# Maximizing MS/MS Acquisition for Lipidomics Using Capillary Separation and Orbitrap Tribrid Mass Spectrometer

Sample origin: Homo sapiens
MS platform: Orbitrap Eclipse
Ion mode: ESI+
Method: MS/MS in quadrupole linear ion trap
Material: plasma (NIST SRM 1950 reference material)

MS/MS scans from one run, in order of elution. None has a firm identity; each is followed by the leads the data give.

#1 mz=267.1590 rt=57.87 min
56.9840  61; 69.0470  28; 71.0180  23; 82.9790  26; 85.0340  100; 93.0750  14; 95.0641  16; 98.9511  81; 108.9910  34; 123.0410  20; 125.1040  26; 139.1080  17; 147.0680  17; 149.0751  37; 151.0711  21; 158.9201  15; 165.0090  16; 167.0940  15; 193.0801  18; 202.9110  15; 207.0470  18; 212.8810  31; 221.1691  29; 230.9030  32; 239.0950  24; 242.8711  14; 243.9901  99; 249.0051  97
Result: Tentative composition C15H23O4+. Some main peaks are unassigned, so the spectrum may be mixed.

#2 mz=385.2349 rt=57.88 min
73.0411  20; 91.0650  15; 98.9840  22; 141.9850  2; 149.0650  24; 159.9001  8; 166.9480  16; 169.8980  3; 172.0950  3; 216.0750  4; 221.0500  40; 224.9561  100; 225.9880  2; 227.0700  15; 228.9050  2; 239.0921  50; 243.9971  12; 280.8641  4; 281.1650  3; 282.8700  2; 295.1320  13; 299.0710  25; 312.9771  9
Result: Tentative composition C22H34NaO4+. Another ion of the same compound would help confirm this. Some main peaks are unassigned, so the spectrum may be mixed.

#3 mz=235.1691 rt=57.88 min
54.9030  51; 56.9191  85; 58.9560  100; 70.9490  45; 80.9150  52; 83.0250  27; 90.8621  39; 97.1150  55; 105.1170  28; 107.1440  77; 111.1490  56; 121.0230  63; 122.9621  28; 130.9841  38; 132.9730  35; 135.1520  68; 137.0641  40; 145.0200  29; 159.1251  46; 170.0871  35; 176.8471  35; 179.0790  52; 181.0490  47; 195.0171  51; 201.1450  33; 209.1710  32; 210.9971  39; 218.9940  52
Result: Tentative composition C15H23O2+. Some main peaks are unassigned, so the spectrum may be mixed.

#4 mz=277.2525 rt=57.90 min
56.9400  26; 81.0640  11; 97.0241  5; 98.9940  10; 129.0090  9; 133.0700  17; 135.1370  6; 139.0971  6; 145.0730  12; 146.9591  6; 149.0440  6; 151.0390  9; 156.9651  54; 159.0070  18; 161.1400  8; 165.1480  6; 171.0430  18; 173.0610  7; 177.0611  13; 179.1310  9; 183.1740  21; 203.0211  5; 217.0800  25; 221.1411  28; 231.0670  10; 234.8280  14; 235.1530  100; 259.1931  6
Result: Not annotated.

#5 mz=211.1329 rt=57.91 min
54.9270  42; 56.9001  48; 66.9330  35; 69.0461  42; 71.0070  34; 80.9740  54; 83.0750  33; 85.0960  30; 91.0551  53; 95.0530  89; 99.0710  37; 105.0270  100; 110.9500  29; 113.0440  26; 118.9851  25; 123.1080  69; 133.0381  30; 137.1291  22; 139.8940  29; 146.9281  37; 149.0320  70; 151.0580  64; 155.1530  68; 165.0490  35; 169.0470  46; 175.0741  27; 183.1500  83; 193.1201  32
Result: Tentative composition C12H19O3+. Some main peaks are unassigned, so the spectrum may be mixed.

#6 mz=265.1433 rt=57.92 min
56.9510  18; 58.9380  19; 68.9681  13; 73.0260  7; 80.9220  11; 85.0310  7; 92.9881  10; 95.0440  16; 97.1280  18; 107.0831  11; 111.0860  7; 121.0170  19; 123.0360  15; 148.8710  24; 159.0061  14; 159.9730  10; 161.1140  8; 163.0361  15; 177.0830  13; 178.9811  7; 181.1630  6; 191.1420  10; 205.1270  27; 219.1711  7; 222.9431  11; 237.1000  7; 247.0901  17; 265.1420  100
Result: Losses from the precursor: C2H2O3 to 191.1420.

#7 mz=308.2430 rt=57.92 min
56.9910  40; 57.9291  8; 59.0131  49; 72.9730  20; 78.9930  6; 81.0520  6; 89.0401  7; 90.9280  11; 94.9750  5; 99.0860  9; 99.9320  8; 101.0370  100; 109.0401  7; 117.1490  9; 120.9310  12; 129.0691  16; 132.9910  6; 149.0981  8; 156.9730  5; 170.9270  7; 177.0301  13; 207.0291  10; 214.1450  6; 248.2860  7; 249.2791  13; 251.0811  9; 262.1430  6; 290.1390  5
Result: Unknown.

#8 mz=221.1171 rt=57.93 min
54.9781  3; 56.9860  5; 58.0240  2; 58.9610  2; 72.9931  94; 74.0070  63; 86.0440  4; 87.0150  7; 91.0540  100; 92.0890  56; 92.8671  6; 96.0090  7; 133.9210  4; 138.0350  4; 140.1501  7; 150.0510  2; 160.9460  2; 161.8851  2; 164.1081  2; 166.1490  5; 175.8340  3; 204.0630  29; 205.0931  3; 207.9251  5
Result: C13H17O3+; most likely C13H16O3 as [M+H]+. No structure assigned.

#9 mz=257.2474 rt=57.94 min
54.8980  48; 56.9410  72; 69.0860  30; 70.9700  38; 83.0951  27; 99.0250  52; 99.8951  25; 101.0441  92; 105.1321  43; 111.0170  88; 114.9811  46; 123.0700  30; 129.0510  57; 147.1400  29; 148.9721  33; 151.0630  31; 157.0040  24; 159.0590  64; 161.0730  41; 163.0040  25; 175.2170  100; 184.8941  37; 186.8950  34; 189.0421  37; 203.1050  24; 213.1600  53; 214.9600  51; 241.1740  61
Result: Tentative composition C16H33O2+. Some main peaks are unassigned, so the spectrum may be mixed.

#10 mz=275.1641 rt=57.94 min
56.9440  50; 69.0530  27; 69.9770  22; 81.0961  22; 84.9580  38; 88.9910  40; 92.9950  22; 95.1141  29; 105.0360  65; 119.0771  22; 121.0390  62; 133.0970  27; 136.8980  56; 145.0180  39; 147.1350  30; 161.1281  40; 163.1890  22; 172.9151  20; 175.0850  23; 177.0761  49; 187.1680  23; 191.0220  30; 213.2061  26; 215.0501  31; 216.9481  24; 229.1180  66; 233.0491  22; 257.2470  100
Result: Unknown.

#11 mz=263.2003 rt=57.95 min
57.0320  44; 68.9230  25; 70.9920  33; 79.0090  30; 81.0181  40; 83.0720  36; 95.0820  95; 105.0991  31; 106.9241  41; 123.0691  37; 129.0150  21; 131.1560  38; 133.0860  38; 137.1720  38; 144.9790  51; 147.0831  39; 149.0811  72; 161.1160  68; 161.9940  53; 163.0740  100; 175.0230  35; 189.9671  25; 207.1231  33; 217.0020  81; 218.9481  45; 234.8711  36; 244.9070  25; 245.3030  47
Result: Tentative composition C17H27O2+. Some main peaks are unassigned, so the spectrum may be mixed.

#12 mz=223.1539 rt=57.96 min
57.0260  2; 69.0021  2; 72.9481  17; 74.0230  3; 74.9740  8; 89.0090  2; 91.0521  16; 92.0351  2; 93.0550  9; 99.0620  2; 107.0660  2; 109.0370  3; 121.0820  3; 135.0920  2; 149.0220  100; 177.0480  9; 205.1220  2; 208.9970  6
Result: Tentative composition C10H23O5+. Some main peaks are unassigned, so the spectrum may be mixed.

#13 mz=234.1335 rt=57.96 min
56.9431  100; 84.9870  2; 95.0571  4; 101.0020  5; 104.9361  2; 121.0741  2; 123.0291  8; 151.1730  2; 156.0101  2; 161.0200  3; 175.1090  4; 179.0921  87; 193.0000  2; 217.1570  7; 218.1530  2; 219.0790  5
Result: Tentative composition C10H20NO5+. Another ion of the same compound would help confirm this. Some main peaks are unassigned, so the spectrum may be mixed.

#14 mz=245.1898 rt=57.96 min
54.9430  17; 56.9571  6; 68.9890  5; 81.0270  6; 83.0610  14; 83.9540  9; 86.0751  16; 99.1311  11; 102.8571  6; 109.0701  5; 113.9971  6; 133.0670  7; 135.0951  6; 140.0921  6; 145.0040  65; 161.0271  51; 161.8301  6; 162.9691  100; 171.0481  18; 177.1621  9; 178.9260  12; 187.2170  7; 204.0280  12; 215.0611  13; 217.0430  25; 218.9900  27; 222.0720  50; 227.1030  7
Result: Tentative composition C17H25O+. Another ion of the same compound would help confirm this. Some main peaks are unassigned, so the spectrum may be mixed.

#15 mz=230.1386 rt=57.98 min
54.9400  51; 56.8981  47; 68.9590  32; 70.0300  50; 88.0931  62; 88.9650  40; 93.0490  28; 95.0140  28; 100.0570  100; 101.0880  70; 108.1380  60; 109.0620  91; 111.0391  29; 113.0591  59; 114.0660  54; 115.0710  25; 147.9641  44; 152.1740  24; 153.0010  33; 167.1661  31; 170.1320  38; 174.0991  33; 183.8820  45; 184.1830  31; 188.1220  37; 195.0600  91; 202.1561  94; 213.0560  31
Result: Tentative composition C11H20NO4+. Some main peaks are unassigned, so the spectrum may be mixed.
